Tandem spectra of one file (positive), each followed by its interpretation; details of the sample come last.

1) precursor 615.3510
135.1131:37 181.0103:146[C6H6NaO5+] 184.0737:89 199.0223:698 200.0222:74 217.0387:174 230.9426:34 301.2940:40 353.3099:54 354.3054:32 355.0682:33 373.3423:35 439.3163:999[C27H44NaO3+] 440.2458:38 440.3238:360 441.3041:74[C21H45O9+] 441.3350:58 457.3261:177[C27H46NaO4+] 458.3086:32 478.3143:41 503.3205:66 615.3502:136[C33H52NaO9+ precursor]
What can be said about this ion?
Ion formula probably C33H52NaO9+. This scan alone may not settle the call. Estimated probability 0.72. Eluted at 6.2 min.

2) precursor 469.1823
149.0972:64 157.0676:101 159.0831:100 159.1197:82 161.1349:55 173.1330:64[C13H17+] 181.0118:166 183.1142:68 187.1530:61 189.0087:103 197.0974:67[C14H13O+] 199.0232:999[C8H7O6+] 199.1483:110[C15H19+] 200.0234:70 200.1500:62 201.1327:74 209.1348:58 212.1311:84 213.1644:107[C16H21+] 227.1392:68[C14H20NaO+] 241.1862:88 253.1046:68 253.1606:185 254.1353:75 293.1510:137[C18H22NaO2+] 337.2533:106 377.1079:56 413.2806:68
Annotation?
C24H30NaO8+; most likely C24H30O8 as [M+Na]+. No structure assigned. Estimated probability 0.81. Eluted at 4.0 min.
Chance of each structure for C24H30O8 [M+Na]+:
- Estrone-3-(beta-D-glucuronide), CC12CCC3c4ccc(OC5OC(C(=O)O)C(O)C(O)C5O)cc4CCC3C1CCC2=O 0.36
- other 0.64

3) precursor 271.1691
105.0683:174 107.0495:799[C7H7O+] 109.1011:93[C8H13+] 131.0905:124 133.0358:125 133.0638:999[C9H9O+] 133.1012:79[C10H13+] 134.0733:103 145.0642:142[C10H9O+] 145.0938:98 151.0964:76 151.1174:122 157.0637:507[C11H9O+] 158.0701:130 159.0815:970[C11H11O+] 160.0819:158 169.0734:93 171.0812:150[C12H11O+] 183.0836:259 185.0867:112 197.0976:540 198.1023:219 211.1129:180[C15H15O+ loss of C3H8O] 213.1260:342[C15H17O+ loss of C3H6O] 224.1233:76 225.1256:77[C16H17O+ loss of C2H6O] 253.1587:342[C18H21O+ loss of H2O] 271.1705:125[C18H23O2+ precursor]
Identity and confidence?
Likely Estrone, CC12CCC3c4ccc(O)cc4CCC3C1CCC2=O or a close isomer (C18H22O2, [M+H]+). Likely class: Steroids and steroid derivatives. Estimated probability 0.74. Eluted at 4.0 min.
Chance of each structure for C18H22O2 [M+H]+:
- Estrone, CC12CCC3c4ccc(O)cc4CCC3C1CCC2=O 0.49
- CC12CCC(=O)C1C1CCc3cc(O)ccc3C1CC2 0.05
- CC12CCC3c4ccc(O)cc4CCC3C1CC(=O)C2 0.03
- CC12CCC3c4ccc(O)cc4CCC3C1CC1OC12 0.03
- other 0.40

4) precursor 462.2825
158.0836:443 159.1167:273[C12H15+] 173.0956:423[C12H13O+] 175.1138:429 185.1331:218[C14H17+] 197.1333:229[C15H17+] 199.1164:185 199.1485:199[C15H19+] 201.1333:213 209.1339:236[C16H17+] 211.1446:189 213.1230:329 215.1477:300 227.1410:342[C16H19O+] 241.1615:186 253.1551:280 255.1743:187[C18H23O+] 268.1819:784 269.1849:242 319.2429:210[C24H31+] 333.2193:322[C24H29O+] 337.2502:268[C24H33O+] 351.2318:999[C24H31O2+] 369.2424:531[C24H33O3+ loss of C2H7NO3] 412.2757:231 426.2627:618[C26H36NO4+ loss of 2 H2O] 427.2665:252 444.2679:384
What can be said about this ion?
C26H40NO6+; most likely C26H39NO6 as [M+H]+. No structure assigned. Likely class: Steroids and steroid derivatives. Estimated probability 0.77. Eluted at 4.1 min.

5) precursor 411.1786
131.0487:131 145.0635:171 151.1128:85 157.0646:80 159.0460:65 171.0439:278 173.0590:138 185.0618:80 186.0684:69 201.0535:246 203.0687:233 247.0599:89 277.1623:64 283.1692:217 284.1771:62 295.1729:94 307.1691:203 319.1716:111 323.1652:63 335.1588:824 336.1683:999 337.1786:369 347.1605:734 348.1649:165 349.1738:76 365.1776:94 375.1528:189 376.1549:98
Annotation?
Precursor loses C2H2O3 to 337.1786. Low-mass fragments fit 151.1128 C10H15O+. Eluted at 4.0 min.

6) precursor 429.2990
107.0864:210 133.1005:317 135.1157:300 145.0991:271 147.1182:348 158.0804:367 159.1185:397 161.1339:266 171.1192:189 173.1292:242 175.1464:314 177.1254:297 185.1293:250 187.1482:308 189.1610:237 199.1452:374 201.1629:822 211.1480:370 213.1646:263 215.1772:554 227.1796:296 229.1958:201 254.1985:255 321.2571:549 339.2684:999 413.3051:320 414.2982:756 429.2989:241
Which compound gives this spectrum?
Ion formula probably C27H41O4+. Eluted at 5.0 min.

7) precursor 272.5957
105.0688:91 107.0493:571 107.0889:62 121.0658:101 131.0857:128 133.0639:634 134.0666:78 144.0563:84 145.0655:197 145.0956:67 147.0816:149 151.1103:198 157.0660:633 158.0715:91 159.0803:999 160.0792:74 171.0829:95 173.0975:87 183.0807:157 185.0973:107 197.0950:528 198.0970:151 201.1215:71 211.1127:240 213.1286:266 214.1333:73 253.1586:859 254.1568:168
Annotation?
No confident match or formula. Eluted at 4.0 min.

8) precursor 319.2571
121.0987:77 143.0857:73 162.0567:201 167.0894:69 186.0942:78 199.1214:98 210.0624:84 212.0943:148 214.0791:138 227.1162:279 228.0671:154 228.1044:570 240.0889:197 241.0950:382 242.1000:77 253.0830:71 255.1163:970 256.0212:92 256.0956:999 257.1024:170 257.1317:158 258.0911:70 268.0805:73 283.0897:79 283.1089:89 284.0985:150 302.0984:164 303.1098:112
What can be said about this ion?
No confident match or formula. Eluted at 3.5 min.

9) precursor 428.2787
145.0973:373 147.1158:475[C11H15+] 155.0870:283 157.1011:772[C12H13+] 158.0791:580 159.1173:999[C12H15+] 161.1298:299 171.1181:412 175.1134:362 177.1253:318 183.1134:467 185.1313:502[C14H17+] 197.1299:677 199.1527:279 209.1315:790[C16H17+] 211.1479:838[C16H19+] 213.1584:387 223.1479:270[C17H19+] 225.1628:433[C17H21+] 227.1400:425 239.1752:412 241.1584:291[C17H21O+] 252.1860:317 253.1626:355 317.2237:355[C24H29+] 335.2377:639[C24H31O+ loss of C2H7NO3] 337.2584:639 410.2693:376[C26H36NO3+ loss of H2O]
What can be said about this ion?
C26H38NO4+; most likely C26H41NO6 as [M+H-2H2O]+. No structure assigned. Estimated probability 0.83. Eluted at 4.4 min.

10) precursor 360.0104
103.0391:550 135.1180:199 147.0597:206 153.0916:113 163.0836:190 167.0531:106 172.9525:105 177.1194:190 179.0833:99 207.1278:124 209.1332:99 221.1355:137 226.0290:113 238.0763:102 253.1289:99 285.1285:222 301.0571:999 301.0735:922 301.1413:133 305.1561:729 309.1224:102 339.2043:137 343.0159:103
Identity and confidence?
Low-mass fragments fit 135.1180 C10H15+, 103.0391 C4H7O3+. Eluted at 2.6 min.

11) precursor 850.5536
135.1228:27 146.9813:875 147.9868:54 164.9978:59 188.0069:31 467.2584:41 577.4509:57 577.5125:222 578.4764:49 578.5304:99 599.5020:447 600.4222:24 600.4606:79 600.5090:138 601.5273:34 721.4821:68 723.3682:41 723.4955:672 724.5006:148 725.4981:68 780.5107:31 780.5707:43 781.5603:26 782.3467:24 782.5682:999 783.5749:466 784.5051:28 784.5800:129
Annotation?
Ion formula probably C45H82NNaO10P+. This ion alone may not settle the call. Estimated probability 0.52. Eluted at 9.3 min.

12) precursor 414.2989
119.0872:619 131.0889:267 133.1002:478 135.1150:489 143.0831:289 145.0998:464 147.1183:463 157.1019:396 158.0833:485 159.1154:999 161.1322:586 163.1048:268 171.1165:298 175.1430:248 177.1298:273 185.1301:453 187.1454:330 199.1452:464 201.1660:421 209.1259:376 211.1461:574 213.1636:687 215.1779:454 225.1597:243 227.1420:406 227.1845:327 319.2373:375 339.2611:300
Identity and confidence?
Composition C26H40NO3+; not identified further. Much of the strong signal is not assigned to this ion. Eluted at 4.6 min.

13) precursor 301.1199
97.0667:81 170.0900:93 184.0714:72 197.0735:68 198.0766:169[C9H12NO4+] 199.0909:56 210.0783:62 212.0546:63 212.0953:143 213.0704:60 213.0989:274 214.1128:62 224.0693:63[C14H10NO2+ loss of C2H7NO2] 225.0666:104[C13H9N2O2+ loss of C3H8O2] 226.0241:69 226.0709:413 226.1054:62 227.0809:89[C13H11N2O2+ loss of C3H6O2] 227.1155:160 228.1257:79 229.0967:63[C13H13N2O2+ loss of C3H4O2] 239.0732:86 240.0923:134 241.0981:999[C14H13N2O2+ loss of C2H4O2] 242.0916:135 255.1131:181[C15H15N2O2+ loss of CH2O2] 256.1213:63 283.1090:106[C16H15N2O3+ loss of H2O]
Identity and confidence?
C16H17N2O4+; most likely C16H16N2O4 as [M+H]+. No structure assigned. Estimated probability 0.73. Eluted at 3.7 min.

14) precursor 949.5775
337.2526:49[C24H33O+] 338.2578:10 410.2673:18 412.2830:278 413.2859:86 414.2880:14 428.2752:22 430.2926:306 431.2973:100 432.2982:14 446.2841:14 448.3045:200 449.3062:59 464.2962:47 466.3147:434 467.3179:138 468.3185:25 483.3408:19 486.2820:416 487.2825:104 488.2973:999 489.3010:119 502.2450:26 504.2627:37 505.2646:11 931.6312:17 932.6304:13
What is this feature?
C52H82N2NaO12+; most likely C26H41NO6 as [2M+Na]+. No structure assigned. This ion alone may not settle the call. Estimated probability 0.76. Eluted at 4.5 min.

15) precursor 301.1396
105.0739:38 109.0988:40 113.9804:42 119.0478:40 131.0228:55 131.0494:59[C9H7O+] 137.0603:999[C8H9O2+] 138.0633:52 143.0891:41 151.0724:73[C7H12NaO2+] 151.1105:53[C10H15O+] 157.0663:63 163.0599:91 169.0685:43 175.0699:60 187.0715:210[C10H12NaO2+] 188.0727:41 189.0911:391[C12H13O2+] 197.0894:47 203.1053:48 213.0078:41 215.1049:41 224.1509:47 227.1030:66[C13H16NaO2+ loss of C3H6O2] 228.1000:66 231.1377:40 241.1037:70 283.1666:76
Best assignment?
Ion formula probably C16H22NaO4+. This ion alone may not settle the call. Estimated probability 0.89. Eluted at 4.2 min.

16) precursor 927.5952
158.0819:48[C7H12NO3+] 227.1424:69[C16H19O+] 253.1588:26 319.2342:55 335.2328:255[C19H31N2O3+] 336.2393:79[C16H34NO6+] 337.2549:201 338.2471:27 410.2682:341[C26H36NO3+] 411.2650:77 412.2826:999[C26H38NO3+] 413.2039:27 413.2892:197[C23H41O6+] 428.2786:538[C26H38NO4+] 429.2805:157 430.2948:869[C26H40NO4+] 431.2994:161 432.2961:28 446.2868:143 447.2925:47 448.3040:276[C26H42NO5+] 449.3081:56 464.2975:204 465.2989:28 466.3119:282 467.3120:56 486.2827:127[C28H40NO6+] 488.2916:47
What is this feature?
C52H83N2O12+; most likely C26H41NO6 as [2M+H]+. No structure assigned. This ion alone may not settle the call. Estimated probability 0.76. Eluted at 4.5 min.

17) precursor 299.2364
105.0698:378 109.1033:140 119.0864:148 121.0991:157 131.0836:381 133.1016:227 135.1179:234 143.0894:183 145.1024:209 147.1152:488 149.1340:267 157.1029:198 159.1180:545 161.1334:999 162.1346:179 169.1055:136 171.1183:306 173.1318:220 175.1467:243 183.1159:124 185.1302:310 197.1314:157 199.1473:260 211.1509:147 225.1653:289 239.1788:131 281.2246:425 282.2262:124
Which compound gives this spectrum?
Precursor loses H2O to 281.2246. Low-mass fragments fit 161.1334 C12H17+, 135.1179 C10H15+, 133.1016 C10H13+, 119.0864 C9H11+, 105.0698 C8H9+. Eluted at 4.7 min.

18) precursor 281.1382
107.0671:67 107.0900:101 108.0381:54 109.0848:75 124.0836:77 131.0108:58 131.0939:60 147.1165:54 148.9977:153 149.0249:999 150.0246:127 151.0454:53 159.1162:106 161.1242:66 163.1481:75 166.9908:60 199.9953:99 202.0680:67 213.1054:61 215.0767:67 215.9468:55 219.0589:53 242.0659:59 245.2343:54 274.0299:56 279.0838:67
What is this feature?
Ion formula probably C15H21O5+. This scan alone may not settle the call. Much of the strong signal is not assigned to this ion. Eluted at 4.8 min.

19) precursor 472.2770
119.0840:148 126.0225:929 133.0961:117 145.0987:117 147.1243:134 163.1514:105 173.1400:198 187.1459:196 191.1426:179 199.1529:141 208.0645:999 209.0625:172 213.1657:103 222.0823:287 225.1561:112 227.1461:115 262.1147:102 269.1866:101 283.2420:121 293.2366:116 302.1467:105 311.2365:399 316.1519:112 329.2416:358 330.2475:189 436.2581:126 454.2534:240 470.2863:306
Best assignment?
Precursor loses 2 H2O to 436.2581. Low-mass fragments fit 147.1243 C5H15N4O+, 133.0961 C5H13N2O2+. Eluted at 4.8 min.

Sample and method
Source given for the study: animalia
Mass spectrometer: maXis
Preparation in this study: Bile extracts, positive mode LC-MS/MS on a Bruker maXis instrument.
Method: positive mode LC-MS/MS, maXis
Material: bile
Title: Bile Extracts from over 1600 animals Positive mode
